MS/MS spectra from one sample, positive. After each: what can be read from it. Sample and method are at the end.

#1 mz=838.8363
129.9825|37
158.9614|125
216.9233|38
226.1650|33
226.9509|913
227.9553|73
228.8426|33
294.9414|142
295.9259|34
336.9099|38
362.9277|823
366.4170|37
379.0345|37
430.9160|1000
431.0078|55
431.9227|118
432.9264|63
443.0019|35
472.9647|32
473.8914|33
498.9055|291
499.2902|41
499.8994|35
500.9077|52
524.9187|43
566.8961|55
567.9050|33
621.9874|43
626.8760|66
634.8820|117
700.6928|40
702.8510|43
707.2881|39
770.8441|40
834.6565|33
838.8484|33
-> Likely salt cluster ion: C12H12O24Na13+. Confidence 0.71. RT 668 s.

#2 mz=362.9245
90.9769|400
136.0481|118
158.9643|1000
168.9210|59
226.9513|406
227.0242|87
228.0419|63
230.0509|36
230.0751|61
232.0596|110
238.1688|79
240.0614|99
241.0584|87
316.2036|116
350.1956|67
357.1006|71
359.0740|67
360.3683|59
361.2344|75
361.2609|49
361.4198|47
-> Reads as inorganic or metal-containing ion. Confidence 0.80. RT 633 s.

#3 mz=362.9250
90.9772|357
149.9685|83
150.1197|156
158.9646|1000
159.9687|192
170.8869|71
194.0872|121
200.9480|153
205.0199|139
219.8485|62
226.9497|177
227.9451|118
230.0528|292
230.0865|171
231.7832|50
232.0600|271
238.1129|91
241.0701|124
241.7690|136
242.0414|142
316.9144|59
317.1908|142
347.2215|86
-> Reads as inorganic or metal-containing ion. A better scan would help confirm this. Confidence 0.71. RT 663 s.

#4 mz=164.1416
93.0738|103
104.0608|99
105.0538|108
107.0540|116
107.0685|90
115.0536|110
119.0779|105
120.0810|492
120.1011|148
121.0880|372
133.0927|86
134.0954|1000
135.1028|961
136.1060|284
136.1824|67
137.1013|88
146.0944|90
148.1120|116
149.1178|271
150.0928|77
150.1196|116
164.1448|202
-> C11H18N+; most likely C11H17N as [M+H]+. No structure assigned. Confidence 0.87. RT 640 s.

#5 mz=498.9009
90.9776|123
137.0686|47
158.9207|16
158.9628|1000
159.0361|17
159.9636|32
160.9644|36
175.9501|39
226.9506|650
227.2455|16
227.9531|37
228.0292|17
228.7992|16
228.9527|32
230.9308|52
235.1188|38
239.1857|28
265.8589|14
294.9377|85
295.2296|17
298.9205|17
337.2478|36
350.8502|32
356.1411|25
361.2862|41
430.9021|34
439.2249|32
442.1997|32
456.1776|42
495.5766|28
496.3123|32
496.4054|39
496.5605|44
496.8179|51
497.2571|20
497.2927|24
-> Reads as inorganic or metal-containing ion. Confidence 0.80. RT 640 s.

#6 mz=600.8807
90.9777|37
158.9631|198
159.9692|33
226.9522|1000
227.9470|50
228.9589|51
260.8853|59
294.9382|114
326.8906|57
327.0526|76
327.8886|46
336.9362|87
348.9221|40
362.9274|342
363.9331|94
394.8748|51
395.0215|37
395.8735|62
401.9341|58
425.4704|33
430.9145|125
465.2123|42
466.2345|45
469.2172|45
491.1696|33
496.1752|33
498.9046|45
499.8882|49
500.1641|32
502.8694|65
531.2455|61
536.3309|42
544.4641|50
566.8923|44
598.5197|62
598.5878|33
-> Reads as inorganic or metal-containing ion. Confidence 0.80. RT 667 s.

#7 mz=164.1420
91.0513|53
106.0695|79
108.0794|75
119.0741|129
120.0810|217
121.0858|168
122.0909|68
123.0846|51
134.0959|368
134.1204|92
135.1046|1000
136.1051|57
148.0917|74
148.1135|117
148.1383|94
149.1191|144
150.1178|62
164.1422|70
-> C11H18N+; most likely C11H17N as [M+H]+. No structure assigned. Confidence 0.88. RT 675 s.

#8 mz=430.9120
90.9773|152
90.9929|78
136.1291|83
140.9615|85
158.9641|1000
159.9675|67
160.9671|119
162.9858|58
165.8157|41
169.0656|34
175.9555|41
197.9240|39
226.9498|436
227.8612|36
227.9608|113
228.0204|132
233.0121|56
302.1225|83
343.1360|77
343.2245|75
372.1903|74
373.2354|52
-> Reads as inorganic or metal-containing ion. A better scan would help confirm this. Confidence 0.68. RT 627 s.

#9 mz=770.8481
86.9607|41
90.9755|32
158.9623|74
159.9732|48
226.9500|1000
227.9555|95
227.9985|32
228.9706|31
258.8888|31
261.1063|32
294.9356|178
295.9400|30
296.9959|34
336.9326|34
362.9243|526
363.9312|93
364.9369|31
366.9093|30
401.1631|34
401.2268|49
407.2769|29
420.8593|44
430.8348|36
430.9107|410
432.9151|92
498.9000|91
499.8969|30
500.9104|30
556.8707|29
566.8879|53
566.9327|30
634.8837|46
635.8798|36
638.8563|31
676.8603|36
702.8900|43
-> Likely salt cluster ion: C11H7O18F6Na10+. Confidence 0.90. RT 660 s.

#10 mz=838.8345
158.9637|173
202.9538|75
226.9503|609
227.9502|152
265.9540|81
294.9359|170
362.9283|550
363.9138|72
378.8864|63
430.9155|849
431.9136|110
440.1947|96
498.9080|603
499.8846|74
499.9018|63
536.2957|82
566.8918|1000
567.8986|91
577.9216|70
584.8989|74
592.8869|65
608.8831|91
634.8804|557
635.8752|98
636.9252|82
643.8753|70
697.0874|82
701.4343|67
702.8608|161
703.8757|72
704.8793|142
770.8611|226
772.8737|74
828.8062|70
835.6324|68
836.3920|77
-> Likely salt cluster ion: C12H8O20F6Na11+. Confidence 0.92. RT 632 s.

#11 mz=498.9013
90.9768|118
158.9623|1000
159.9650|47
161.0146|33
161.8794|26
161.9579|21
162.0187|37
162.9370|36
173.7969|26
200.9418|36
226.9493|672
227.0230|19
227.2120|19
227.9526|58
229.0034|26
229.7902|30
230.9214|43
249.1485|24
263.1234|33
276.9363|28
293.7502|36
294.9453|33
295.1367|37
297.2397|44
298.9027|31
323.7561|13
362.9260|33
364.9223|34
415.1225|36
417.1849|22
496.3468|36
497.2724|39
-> Reads as inorganic or metal-containing ion. Confidence 0.80. RT 674 s.

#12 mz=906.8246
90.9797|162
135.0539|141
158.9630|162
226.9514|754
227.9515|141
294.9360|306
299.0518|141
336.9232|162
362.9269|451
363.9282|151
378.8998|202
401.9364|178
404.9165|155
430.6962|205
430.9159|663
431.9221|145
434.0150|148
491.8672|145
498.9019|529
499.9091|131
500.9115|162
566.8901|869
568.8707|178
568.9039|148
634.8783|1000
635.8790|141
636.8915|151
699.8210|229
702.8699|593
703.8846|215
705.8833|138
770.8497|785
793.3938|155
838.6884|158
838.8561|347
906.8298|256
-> Likely salt cluster ion: C13H13O26Na14+. Confidence 0.64. RT 676 s.

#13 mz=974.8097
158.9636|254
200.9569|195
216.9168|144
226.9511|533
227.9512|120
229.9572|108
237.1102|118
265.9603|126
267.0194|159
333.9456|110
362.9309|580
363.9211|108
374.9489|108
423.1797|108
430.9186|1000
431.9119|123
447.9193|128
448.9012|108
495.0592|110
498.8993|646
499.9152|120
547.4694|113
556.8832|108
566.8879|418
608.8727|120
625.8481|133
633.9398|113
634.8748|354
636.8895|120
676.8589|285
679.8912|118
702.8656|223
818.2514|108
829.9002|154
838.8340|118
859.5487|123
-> Tentative composition C63H108NO6+. A better scan would help confirm this. Much of the strong signal is not assigned to this ion. RT 630 s.

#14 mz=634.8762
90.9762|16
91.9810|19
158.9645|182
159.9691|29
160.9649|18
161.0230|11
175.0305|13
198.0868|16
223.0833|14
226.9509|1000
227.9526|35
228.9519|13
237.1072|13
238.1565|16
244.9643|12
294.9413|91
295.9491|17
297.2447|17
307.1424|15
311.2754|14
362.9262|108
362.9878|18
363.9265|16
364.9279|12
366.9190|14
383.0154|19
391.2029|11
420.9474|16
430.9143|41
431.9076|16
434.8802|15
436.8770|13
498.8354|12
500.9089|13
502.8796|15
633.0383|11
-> Reads as inorganic or metal-containing ion. Confidence 0.80. RT 688 s.

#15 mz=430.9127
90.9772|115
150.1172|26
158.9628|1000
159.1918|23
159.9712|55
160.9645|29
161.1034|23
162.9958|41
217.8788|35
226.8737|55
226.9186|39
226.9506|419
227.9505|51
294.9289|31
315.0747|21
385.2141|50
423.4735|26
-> Likely salt cluster ion: C6H6O12Na7+. Confidence 0.84. RT 661 s.

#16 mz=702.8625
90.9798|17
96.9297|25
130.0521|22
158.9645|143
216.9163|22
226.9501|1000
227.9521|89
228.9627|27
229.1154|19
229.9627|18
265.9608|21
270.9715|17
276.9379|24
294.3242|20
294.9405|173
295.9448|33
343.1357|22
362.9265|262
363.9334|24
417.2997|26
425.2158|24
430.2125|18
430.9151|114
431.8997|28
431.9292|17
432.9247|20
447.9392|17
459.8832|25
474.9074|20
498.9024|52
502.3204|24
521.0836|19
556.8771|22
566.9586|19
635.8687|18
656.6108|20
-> Likely salt cluster ion: C7H14O21P2Na9+. Confidence 0.82. RT 655 s.

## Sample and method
Study organism: Scleractinia
Mass spectrometer: maXis
Preparation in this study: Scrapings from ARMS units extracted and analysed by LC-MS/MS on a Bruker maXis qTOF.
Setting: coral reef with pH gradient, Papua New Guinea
Method: maXis qTOF LC-MS
Material: ARMS unit scrapings
Title: Papua New Guinea pH gradient ARMS
Repository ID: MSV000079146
